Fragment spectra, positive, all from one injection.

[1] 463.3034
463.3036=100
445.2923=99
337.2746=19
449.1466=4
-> Losses from the precursor: H2O to 445.2923. Assigned ions: 445.2923 C25H42NaO5+, 337.2746 C21H37O3+. Best ion formula, uncertain: C25H44NaO6+. RT 5.3 min.

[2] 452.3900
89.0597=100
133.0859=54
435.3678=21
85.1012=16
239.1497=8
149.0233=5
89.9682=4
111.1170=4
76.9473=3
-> Fragments with one fitting formula: 133.0859 C6H13O3+, 89.0597 C4H9O2+, 85.1012 C6H13+. Possible markers: 133.0859 (polyethylene glycol unit), 89.0597 (polyethylene glycol unit). RT 5.7 min.

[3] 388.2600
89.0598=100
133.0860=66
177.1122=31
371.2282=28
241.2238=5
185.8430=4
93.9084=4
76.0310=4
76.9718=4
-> Fragments with one fitting formula: 133.0860 C6H13O3+, 89.0598 C4H9O2+. Possible markers: 133.0860 (polyethylene glycol unit), 89.0598 (polyethylene glycol unit). RT 2.0 min.

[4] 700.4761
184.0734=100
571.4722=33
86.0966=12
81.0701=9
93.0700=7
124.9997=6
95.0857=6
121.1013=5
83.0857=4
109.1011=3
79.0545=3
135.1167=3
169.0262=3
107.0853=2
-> Fragments with one fitting formula: 95.0857 C7H11+, 93.0700 C7H9+, 86.0966 C5H12N+, 81.0701 C6H9+. Ranked ion formulas (unconfirmed): C34H71NO11P+ 0.37; C39H67NNaO8+ 0.11. RT 5.4 min.

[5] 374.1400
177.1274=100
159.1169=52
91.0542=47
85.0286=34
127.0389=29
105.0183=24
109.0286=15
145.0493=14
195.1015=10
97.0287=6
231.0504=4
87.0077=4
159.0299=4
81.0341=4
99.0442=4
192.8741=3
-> Fragments with one fitting formula: 159.1169 C12H15+, 127.0389 C6H7O3+, 109.0286 C6H5O2+, 105.0183 C3H5O4+, 97.0287 C5H5O2+, 91.0542 C7H7+, 85.0286 C4H5O2+. Possible markers: 91.0542 (benzyl or tropylium). Ranked ion formulas (unconfirmed): C23H20NO4+ 0.48; C18H25NNaO4S+ 0.12. RT 2.3 min.

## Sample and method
Sample origin: Cucumis melo
Instrument: Q Exactive
Study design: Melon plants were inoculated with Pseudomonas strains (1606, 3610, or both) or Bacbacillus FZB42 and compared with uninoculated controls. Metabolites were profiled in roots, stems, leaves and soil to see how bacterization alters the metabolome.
Material: leaf 2
Treatment: uninoculated control
Study: bacterized plants
MassIVE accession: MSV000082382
